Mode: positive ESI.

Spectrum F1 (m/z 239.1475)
84.9592[12%]
89.0591[100%] "C4H9O2+"
133.0852[37%] "C6H13O3+"
177.1112[4%]
216.9494[9%]
234.9598[13%]
239.1462[11%] "C10H23O6+ (precursor)"
Assignment: [M+H]+ of C10H22O6; probably pentaethylene glycol, OCCOCCOCCOCCOCCO or a near isomer. (p = 0.84). Retention 0.7 min.
Candidates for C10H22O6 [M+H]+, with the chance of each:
- pentaethylene glycol, OCCOCCOCCOCCOCCO 0.43
- not listed 0.57

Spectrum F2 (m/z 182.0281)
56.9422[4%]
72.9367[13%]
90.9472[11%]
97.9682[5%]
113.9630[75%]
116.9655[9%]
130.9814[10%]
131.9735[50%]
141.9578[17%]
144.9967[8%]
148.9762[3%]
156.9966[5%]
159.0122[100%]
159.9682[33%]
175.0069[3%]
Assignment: Reads as inorganic or metal-containing ion. A better scan would help confirm this. (p = 0.78). Retention 0.7 min.

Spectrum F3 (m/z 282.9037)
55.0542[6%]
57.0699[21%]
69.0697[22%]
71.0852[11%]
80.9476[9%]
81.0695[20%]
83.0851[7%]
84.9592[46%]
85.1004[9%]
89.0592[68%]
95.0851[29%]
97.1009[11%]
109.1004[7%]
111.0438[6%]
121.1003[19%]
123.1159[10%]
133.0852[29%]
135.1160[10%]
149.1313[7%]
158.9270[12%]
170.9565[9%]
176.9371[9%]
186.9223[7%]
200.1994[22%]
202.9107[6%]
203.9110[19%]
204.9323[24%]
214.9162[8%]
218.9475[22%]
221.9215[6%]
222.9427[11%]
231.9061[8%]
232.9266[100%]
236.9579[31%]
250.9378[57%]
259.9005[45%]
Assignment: Reads as inorganic or metal-containing ion. A better scan would help confirm this. (p = 0.78). Retention 0.8 min.

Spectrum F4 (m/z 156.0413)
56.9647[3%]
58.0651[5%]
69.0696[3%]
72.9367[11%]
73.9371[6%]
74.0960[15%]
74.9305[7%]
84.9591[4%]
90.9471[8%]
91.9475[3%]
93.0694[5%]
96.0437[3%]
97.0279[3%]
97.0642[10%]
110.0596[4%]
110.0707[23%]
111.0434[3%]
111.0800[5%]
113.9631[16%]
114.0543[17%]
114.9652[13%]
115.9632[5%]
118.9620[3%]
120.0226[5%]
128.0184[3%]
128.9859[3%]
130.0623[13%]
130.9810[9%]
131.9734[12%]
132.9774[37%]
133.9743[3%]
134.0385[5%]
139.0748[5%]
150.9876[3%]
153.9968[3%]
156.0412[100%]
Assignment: Precursor loses H3PO4 to 58.0651. Fragments with one fitting formula: 111.0434 C6H7O2+, 97.0279 C5H5O2+, 58.0651 C3H8N+. Retention 0.8 min.

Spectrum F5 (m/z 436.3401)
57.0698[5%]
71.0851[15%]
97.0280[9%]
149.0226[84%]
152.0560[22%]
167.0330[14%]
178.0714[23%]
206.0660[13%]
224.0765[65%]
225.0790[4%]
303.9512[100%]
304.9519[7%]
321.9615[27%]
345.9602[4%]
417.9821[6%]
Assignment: Ion formula C26H46NO4+; adduct and structure open. A better scan would help confirm this. Much of the strong signal is not assigned to this ion. Retention 0.9 min.

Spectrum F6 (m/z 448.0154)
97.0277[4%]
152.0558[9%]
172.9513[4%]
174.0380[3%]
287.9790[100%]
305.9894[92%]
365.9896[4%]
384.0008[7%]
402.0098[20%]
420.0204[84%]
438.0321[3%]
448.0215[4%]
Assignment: Precursor loses CO to 420.0204, CH2O2 to 402.0098. Retention 0.9 min.

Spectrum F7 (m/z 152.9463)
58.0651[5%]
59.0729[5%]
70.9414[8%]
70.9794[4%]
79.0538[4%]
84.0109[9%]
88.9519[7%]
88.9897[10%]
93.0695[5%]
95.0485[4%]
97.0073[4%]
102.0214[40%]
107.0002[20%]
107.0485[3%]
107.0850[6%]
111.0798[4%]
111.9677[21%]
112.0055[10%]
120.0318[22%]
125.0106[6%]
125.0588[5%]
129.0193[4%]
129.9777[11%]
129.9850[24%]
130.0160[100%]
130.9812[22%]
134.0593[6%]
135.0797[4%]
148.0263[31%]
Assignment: Unassigned. Retention 1.0 min.

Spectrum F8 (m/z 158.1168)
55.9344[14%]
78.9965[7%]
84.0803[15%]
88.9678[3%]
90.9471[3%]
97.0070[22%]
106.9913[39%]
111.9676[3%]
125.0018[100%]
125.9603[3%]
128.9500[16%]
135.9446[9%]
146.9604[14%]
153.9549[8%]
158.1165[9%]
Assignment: Ion formula C8H16NO2+; adduct and structure open. This ion alone may not settle the call. Much of the strong signal is not assigned to this ion. Retention 1.2 min.

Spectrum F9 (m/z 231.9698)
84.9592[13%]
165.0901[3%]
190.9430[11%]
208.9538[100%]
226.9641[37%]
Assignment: Reads as inorganic or metal-containing ion. (p = 0.80). Retention 1.3 min.

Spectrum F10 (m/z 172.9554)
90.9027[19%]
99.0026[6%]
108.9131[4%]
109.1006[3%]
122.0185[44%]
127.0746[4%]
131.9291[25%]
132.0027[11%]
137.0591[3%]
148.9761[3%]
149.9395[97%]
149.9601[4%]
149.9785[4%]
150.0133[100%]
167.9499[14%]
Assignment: Likely iron adduct ion: FeC4H6N2Cl+. A better scan would help confirm this. (p = 0.86). Retention 1.7 min.

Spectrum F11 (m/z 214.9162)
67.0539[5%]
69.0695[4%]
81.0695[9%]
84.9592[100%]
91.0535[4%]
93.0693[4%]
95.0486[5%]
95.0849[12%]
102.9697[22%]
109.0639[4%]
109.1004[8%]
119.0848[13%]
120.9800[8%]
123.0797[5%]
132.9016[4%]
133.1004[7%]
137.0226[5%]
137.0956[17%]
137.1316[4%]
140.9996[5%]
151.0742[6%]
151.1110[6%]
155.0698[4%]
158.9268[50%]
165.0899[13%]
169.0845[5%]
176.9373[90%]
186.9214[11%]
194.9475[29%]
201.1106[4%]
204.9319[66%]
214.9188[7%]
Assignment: Reads as inorganic or metal-containing ion. (p = 0.80). Retention 1.7 min.

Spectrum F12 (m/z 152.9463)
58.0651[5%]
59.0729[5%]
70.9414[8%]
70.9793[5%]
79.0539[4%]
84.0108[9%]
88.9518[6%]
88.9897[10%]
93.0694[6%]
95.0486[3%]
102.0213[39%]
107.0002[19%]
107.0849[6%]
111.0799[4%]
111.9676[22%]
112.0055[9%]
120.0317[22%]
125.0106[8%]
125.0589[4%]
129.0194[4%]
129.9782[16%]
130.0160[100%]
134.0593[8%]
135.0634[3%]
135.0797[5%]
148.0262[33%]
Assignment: Unassigned. Retention 1.8 min.

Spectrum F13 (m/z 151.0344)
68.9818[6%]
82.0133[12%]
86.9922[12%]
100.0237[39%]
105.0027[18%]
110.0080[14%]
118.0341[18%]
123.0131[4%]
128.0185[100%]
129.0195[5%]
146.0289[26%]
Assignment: Likely magnesium adduct ion: MgC5H7N2O2+. (p = 0.79). Retention 1.9 min.

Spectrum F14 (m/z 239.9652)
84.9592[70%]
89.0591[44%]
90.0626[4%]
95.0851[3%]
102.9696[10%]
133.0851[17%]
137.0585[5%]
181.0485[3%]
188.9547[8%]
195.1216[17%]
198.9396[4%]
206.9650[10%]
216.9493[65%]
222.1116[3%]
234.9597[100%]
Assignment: Likely calcium adduct ion: CaC3H6NO9+. (p = 0.56). Retention 2.0 min.

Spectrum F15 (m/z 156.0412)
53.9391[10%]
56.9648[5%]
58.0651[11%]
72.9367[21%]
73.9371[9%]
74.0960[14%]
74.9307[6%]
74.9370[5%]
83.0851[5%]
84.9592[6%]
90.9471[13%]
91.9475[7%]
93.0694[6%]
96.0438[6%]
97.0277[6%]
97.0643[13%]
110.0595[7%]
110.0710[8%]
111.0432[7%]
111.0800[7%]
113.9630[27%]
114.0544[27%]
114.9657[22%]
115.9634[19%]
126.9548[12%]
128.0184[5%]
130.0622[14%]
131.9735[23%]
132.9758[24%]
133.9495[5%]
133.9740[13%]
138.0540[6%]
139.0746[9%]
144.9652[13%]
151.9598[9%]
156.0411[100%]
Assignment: Precursor loses H3PO4 to 58.0651. Fragments with one fitting formula: 111.0432 C6H7O2+, 97.0277 C5H5O2+, 58.0651 C3H8N+. Retention 2.0 min.

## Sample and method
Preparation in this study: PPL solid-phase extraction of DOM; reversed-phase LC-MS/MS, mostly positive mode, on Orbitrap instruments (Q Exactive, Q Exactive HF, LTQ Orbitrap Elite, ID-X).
This injection: method: laboratory 30; run type: pooled QC
Title: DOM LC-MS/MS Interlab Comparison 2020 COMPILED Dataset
